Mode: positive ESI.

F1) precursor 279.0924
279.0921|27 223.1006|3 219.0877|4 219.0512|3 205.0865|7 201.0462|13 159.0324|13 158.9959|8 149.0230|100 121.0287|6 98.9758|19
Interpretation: Ion formula C18H16OP+; adduct and structure open. Much of the strong signal is not assigned to this ion. Elutes at 1.0 min.

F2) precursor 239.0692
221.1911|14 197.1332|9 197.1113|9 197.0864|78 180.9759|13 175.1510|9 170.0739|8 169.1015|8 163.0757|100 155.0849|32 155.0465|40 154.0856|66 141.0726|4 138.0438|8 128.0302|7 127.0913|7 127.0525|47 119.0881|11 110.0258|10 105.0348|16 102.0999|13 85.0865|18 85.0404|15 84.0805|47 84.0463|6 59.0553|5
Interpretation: Precursor loses C5H7NO3 to 110.0258. Fragments with one fitting formula: 155.0849 C12H11+, 85.0404 C3H5N2O+, 84.0805 C5H10N+. Commonly read as 84.0805 (lysine or pipecolate immonium), though other structures fit. Elutes at 1.0 min.

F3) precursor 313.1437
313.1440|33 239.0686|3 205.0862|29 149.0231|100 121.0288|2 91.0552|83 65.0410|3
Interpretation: [M+H]+ of C19H20O4; probably Benzyl butyl phthalate, CCCCOC(=O)c1ccccc1C(=O)OCc1ccccc1 or a near isomer. Class: Benzene and substituted derivatives. Estimated probability 0.81. Elutes at 1.0 min.
Peaks:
313.1440 = precursor
205.0862 = C12H13O3+
149.0231 = C8H5O3+
91.0552 = C7H7+
Possible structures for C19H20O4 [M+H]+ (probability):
Benzyl butyl phthalate, CCCCOC(=O)c1ccccc1C(=O)OCc1ccccc1 45%
none of these 55%

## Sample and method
Organism or sample type: Homo sapiens
Material: plasma
Dataset: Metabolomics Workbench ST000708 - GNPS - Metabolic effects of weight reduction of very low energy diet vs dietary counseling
